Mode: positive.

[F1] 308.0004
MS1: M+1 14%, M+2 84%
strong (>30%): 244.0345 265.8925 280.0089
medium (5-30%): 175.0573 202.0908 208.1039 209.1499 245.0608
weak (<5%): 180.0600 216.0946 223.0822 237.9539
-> Reads as inorganic or metal-containing ion. This scan alone may not settle the call. Estimated probability 0.78. Eluted at 55.3 min. CE 35.

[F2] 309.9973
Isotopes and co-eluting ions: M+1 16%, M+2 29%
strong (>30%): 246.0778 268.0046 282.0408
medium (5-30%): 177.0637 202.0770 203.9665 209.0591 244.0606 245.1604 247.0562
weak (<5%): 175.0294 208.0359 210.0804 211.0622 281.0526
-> Reads as inorganic or metal-containing ion. This scan alone may not settle the call. Estimated probability 0.78. Eluted at 55.3 min. CE 35.

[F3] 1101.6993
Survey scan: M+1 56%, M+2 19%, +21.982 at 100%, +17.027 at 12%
strong (>30%): 665.2601 [C32H37N6O10+] 1083.5382
medium (5-30%): 485.2473 486.2539 607.3158 647.2212 891.3806 892.3971 970.4812 988.3508 1043.4498
weak (<5%): 339.2811 391.2582 504.2055 514.3340 598.4135 632.3597 1073.7021
-> [M+H]+ of C60H92N8O11; a weak lead is Aureobasidin A, CCC(C)C1NC(=O)C2CCCN2C(=O)C(Cc2ccccc2)N(C)C(=O)C(Cc2ccccc2)NC(=O)C(C(C)C)N(C)C(=O)C(C(C)CC)OC(=O)C(C(C)(C)O)N(C)C(=O)C(CC(C)C)NC(=O)C(C(C)C)N(C)C1=O or something close to it. Likely class: Peptidomimetics. This scan alone may not settle the call. Estimated probability 0.52. Eluted at 55.3 min. CE 35.
Ranked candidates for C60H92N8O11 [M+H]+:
Aureobasidin A, CCC(C)C1NC(=O)C2CCCN2C(=O)C(Cc2ccccc2)N(C)C(=O)C(Cc2ccccc2)NC(=O)C(C(C)C)N(C)C(=O)C(C(C)CC)OC(=O)C(C(C)(C)O)N(C)C(=O)C(CC(C)C)NC(=O)C(C(C)C)N(C)C1=O 0.52
CCC(C)C1OC(=O)C(C(C)(C)O)N(C)C(=O)C(CC(C)C)NC(=O)C(C(C)C)N(C)C(=O)C(CC(C)C)NC(=O)C2CCCN2C(=O)C(Cc2ccccc2)N(C)C(=O)C(Cc2ccccc2)NC(=O)C(C(C)C)N(C)C1=O 0.08
CCC(C)C1NC(=O)C2CCCN2C(=O)C(Cc2ccccc2)N(C)C(=O)C(Cc2ccccc2)NC(=O)C(C(C)C)N(C)C(=O)C(C(C)CC)OC(=O)C(C(O)CC)N(C)C(=O)C(CC(C)C)NC(=O)C(C(C)C)N(C)C1=O 0.03
none of these 0.37

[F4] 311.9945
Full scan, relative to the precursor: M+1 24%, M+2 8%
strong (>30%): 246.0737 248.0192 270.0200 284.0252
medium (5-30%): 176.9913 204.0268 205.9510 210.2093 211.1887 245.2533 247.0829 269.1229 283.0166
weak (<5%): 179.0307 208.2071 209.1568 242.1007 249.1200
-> Reads as inorganic or metal-containing ion. This scan alone may not settle the call. Estimated probability 0.78. Eluted at 55.3 min. CE 35.

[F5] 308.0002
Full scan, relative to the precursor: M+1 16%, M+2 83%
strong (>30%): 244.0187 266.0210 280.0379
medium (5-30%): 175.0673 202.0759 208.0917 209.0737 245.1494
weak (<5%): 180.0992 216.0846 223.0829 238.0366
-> Reads as inorganic or metal-containing ion. This scan alone may not settle the call. Estimated probability 0.78. Eluted at 55.3 min. CE 35.

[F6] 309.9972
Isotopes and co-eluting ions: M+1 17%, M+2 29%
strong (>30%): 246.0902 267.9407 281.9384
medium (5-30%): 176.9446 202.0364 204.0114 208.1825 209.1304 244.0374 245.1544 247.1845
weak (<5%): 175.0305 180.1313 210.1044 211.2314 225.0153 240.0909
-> Reads as inorganic or metal-containing ion. This scan alone may not settle the call. Estimated probability 0.78. Eluted at 55.3 min. CE 35.

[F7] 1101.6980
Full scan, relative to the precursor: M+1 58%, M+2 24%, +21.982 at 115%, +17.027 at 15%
strong (>30%): 647.3297 665.3198 1083.6267
medium (5-30%): 339.3508 [C20H43N4+] 485.2863 486.3690 607.1530 [C26H23N8O10+] 632.3130 891.4285 892.3625 970.4756 1043.4678
weak (<5%): 372.2349 391.1870 504.3142 514.4297 875.4783 988.4425
-> [M+H]+ of C60H92N8O11; a weak lead is Aureobasidin A, CCC(C)C1NC(=O)C2CCCN2C(=O)C(Cc2ccccc2)N(C)C(=O)C(Cc2ccccc2)NC(=O)C(C(C)C)N(C)C(=O)C(C(C)CC)OC(=O)C(C(C)(C)O)N(C)C(=O)C(CC(C)C)NC(=O)C(C(C)C)N(C)C1=O or something close to it. Estimated probability 0.56. Eluted at 55.3 min. CE 35.
Ranked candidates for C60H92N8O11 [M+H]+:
Aureobasidin A, CCC(C)C1NC(=O)C2CCCN2C(=O)C(Cc2ccccc2)N(C)C(=O)C(Cc2ccccc2)NC(=O)C(C(C)C)N(C)C(=O)C(C(C)CC)OC(=O)C(C(C)(C)O)N(C)C(=O)C(CC(C)C)NC(=O)C(C(C)C)N(C)C1=O 0.56
none of these 0.44

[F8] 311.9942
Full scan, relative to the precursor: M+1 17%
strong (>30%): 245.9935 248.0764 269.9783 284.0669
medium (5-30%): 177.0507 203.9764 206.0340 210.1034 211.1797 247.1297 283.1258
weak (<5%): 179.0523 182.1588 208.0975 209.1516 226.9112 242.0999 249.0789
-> Reads as inorganic or metal-containing ion. This scan alone may not settle the call. Estimated probability 0.78. Eluted at 55.3 min. CE 35.

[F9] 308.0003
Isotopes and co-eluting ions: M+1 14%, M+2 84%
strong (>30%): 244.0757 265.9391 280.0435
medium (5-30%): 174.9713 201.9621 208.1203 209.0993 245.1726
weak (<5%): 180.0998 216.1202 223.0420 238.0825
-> Reads as inorganic or metal-containing ion. This scan alone may not settle the call. Estimated probability 0.78. Eluted at 55.3 min. CE 35.

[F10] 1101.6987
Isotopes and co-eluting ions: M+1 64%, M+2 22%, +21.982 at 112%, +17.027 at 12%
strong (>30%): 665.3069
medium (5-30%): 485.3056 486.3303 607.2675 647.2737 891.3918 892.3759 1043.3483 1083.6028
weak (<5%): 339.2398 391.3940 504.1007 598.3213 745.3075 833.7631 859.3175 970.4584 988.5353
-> [M+H]+ of C60H92N8O11; a weak lead is Aureobasidin A, CCC(C)C1NC(=O)C2CCCN2C(=O)C(Cc2ccccc2)N(C)C(=O)C(Cc2ccccc2)NC(=O)C(C(C)C)N(C)C(=O)C(C(C)CC)OC(=O)C(C(C)(C)O)N(C)C(=O)C(CC(C)C)NC(=O)C(C(C)C)N(C)C1=O or something close to it. Estimated probability 0.56. Eluted at 55.4 min. CE 35.
Ranked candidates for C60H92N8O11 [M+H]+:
Aureobasidin A, CCC(C)C1NC(=O)C2CCCN2C(=O)C(Cc2ccccc2)N(C)C(=O)C(Cc2ccccc2)NC(=O)C(C(C)C)N(C)C(=O)C(C(C)CC)OC(=O)C(C(C)(C)O)N(C)C(=O)C(CC(C)C)NC(=O)C(C(C)C)N(C)C1=O 0.56
none of these 0.44

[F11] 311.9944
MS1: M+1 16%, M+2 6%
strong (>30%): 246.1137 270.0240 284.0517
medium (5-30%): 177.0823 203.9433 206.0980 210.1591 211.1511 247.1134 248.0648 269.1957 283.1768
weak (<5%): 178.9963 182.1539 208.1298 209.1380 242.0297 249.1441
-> Reads as inorganic or metal-containing ion. This scan alone may not settle the call. Estimated probability 0.78. Eluted at 55.4 min. CE 35.

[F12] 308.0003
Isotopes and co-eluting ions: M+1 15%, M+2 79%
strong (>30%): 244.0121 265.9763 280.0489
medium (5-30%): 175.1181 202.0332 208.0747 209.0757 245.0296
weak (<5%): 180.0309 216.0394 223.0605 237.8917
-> Reads as inorganic or metal-containing ion. This scan alone may not settle the call. Estimated probability 0.78. Eluted at 55.4 min. CE 35.

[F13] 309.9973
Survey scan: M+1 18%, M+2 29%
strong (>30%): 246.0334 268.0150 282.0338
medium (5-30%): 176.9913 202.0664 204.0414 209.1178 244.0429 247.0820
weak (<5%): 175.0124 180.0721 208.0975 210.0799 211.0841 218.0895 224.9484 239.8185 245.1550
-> Reads as inorganic or metal-containing ion. This scan alone may not settle the call. Estimated probability 0.78. Eluted at 55.4 min. CE 35.

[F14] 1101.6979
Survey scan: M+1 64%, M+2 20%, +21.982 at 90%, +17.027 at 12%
strong (>30%): 665.2324 [C30H33N8O10+]
medium (5-30%): 339.1827 485.2959 486.3036 607.2753 647.3468 891.3763 892.4165 1043.5015 1083.6672
weak (<5%): 357.2688 391.2944 514.2833 632.3732 745.3859 970.4615 988.3726 1083.0659
-> [M+H]+ of C60H92N8O11; a weak lead is Aureobasidin A, CCC(C)C1NC(=O)C2CCCN2C(=O)C(Cc2ccccc2)N(C)C(=O)C(Cc2ccccc2)NC(=O)C(C(C)C)N(C)C(=O)C(C(C)CC)OC(=O)C(C(C)(C)O)N(C)C(=O)C(CC(C)C)NC(=O)C(C(C)C)N(C)C1=O or something close to it. Likely class: Peptidomimetics. This scan alone may not settle the call. Estimated probability 0.52. Eluted at 55.4 min. CE 35.
Ranked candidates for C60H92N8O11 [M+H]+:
Aureobasidin A, CCC(C)C1NC(=O)C2CCCN2C(=O)C(Cc2ccccc2)N(C)C(=O)C(Cc2ccccc2)NC(=O)C(C(C)C)N(C)C(=O)C(C(C)CC)OC(=O)C(C(C)(C)O)N(C)C(=O)C(CC(C)C)NC(=O)C(C(C)C)N(C)C1=O 0.52
CCC(C)C1OC(=O)C(C(C)(C)O)N(C)C(=O)C(CC(C)C)NC(=O)C(C(C)C)N(C)C(=O)C(CC(C)C)NC(=O)C2CCCN2C(=O)C(Cc2ccccc2)N(C)C(=O)C(Cc2ccccc2)NC(=O)C(C(C)C)N(C)C1=O 0.08
CCC(C)C1NC(=O)C2CCCN2C(=O)C(Cc2ccccc2)N(C)C(=O)C(Cc2ccccc2)NC(=O)C(C(C)C)N(C)C(=O)C(C(C)CC)OC(=O)C(C(O)CC)N(C)C(=O)C(CC(C)C)NC(=O)C(C(C)C)N(C)C1=O 0.03
none of these 0.37

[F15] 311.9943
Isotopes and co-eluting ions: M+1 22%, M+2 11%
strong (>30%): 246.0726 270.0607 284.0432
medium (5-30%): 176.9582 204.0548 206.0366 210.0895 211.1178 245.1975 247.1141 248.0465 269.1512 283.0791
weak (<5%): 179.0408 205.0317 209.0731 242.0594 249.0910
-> Reads as inorganic or metal-containing ion. This scan alone may not settle the call. Estimated probability 0.78. Eluted at 55.4 min. CE 35.

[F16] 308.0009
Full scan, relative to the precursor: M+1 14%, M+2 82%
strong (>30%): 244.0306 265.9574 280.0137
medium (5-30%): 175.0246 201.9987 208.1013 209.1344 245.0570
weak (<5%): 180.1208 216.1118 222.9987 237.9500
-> Reads as inorganic or metal-containing ion. This scan alone may not settle the call. Estimated probability 0.78. Eluted at 55.4 min. CE 35.

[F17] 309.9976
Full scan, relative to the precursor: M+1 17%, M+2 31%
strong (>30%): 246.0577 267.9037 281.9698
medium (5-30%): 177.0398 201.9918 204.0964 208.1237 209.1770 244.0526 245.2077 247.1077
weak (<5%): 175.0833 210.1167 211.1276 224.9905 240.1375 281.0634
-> Reads as inorganic or metal-containing ion. This scan alone may not settle the call. Estimated probability 0.78. Eluted at 55.4 min. CE 35.

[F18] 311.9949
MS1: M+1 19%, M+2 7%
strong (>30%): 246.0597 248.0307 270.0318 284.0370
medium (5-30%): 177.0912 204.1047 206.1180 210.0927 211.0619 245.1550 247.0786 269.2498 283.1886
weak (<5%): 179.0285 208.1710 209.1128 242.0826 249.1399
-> Reads as inorganic or metal-containing ion. This scan alone may not settle the call. Estimated probability 0.78. Eluted at 55.4 min. CE 35.

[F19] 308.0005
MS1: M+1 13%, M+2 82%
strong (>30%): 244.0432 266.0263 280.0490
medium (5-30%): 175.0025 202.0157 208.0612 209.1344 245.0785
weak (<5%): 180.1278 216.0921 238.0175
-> Reads as inorganic or metal-containing ion. This scan alone may not settle the call. Estimated probability 0.78. Eluted at 55.4 min. CE 35.

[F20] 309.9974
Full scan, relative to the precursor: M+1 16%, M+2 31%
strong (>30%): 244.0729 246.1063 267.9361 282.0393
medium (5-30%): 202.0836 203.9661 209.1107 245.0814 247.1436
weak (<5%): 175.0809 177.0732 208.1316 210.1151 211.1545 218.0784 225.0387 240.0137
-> Reads as inorganic or metal-containing ion. This scan alone may not settle the call. Estimated probability 0.78. Eluted at 55.4 min. CE 35.

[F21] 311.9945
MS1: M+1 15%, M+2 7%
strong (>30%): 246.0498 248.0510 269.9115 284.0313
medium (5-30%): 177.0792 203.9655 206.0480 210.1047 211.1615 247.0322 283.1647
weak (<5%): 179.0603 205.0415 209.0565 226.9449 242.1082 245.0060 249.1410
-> Reads as inorganic or metal-containing ion. This scan alone may not settle the call. Estimated probability 0.78. Eluted at 55.4 min. CE 35.

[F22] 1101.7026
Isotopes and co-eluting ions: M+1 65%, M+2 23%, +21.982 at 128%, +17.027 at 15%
strong (>30%): 647.3077 665.2399 [C33H37N4O11+]
medium (5-30%): 339.2045 485.3254 486.3010 504.2529 607.3579 891.4591 [C45H63N8O11+] 970.4767 988.3884 1043.3552 1083.5933
weak (<5%): 372.2856 391.3098 514.3620 632.3416 745.2423 892.4866 [C46H66N7O11+]
-> [M+H]+ of C60H92N8O11; a weak lead is Aureobasidin A, CCC(C)C1NC(=O)C2CCCN2C(=O)C(Cc2ccccc2)N(C)C(=O)C(Cc2ccccc2)NC(=O)C(C(C)C)N(C)C(=O)C(C(C)CC)OC(=O)C(C(C)(C)O)N(C)C(=O)C(CC(C)C)NC(=O)C(C(C)C)N(C)C1=O or something close to it. This scan alone may not settle the call. Estimated probability 0.52. Eluted at 55.4 min. CE 35.
Ranked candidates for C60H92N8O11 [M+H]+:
Aureobasidin A, CCC(C)C1NC(=O)C2CCCN2C(=O)C(Cc2ccccc2)N(C)C(=O)C(Cc2ccccc2)NC(=O)C(C(C)C)N(C)C(=O)C(C(C)CC)OC(=O)C(C(C)(C)O)N(C)C(=O)C(CC(C)C)NC(=O)C(C(C)C)N(C)C1=O 0.52
CCC(C)C1OC(=O)C(C(C)(C)O)N(C)C(=O)C(CC(C)C)NC(=O)C(C(C)C)N(C)C(=O)C(CC(C)C)NC(=O)C2CCCN2C(=O)C(Cc2ccccc2)N(C)C(=O)C(Cc2ccccc2)NC(=O)C(C(C)C)N(C)C1=O 0.08
CCC(C)C1NC(=O)C2CCCN2C(=O)C(Cc2ccccc2)N(C)C(=O)C(Cc2ccccc2)NC(=O)C(C(C)C)N(C)C(=O)C(C(C)CC)OC(=O)C(C(O)CC)N(C)C(=O)C(CC(C)C)NC(=O)C(C(C)C)N(C)C1=O 0.03
CCC(C)C1NC(=O)C2CCCN2C(=O)C(Cc2ccccc2)N(C)C(=O)C(Cc2ccccc2)NC(=O)C(C(C)C)N(C)C(=O)C(C(C)CC)OC(=O)C(C(C)CO)N(C)C(=O)C(CC(C)C)NC(=O)C(C(C)C)N(C)C1=O 0.03
none of these 0.34

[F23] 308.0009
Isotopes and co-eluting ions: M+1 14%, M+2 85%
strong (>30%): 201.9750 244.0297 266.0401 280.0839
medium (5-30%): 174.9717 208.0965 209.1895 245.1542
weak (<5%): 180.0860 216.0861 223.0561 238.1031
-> Reads as inorganic or metal-containing ion. This scan alone may not settle the call. Estimated probability 0.78. Eluted at 55.4 min. CE 35.

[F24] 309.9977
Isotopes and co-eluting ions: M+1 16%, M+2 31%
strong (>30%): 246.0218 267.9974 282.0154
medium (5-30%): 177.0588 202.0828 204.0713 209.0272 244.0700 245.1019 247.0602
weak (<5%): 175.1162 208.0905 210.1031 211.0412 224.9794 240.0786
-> Reads as inorganic or metal-containing ion. This scan alone may not settle the call. Estimated probability 0.78. Eluted at 55.5 min. CE 35.

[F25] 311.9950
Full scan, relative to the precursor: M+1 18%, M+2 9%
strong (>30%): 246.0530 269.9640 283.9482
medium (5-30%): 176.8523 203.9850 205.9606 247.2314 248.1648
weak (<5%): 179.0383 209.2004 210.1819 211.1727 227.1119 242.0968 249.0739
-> Reads as inorganic or metal-containing ion. This scan alone may not settle the call. Estimated probability 0.78. Eluted at 55.5 min. CE 35.

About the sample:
Source given for the study: Brassica oleracea var. capitata
MS platform: LTQ-FT (Thermo Fisher Scientific)
Run details: cultivar: T-767; tissue: leaf; organism: Brassica oleracea var. capitata
Study: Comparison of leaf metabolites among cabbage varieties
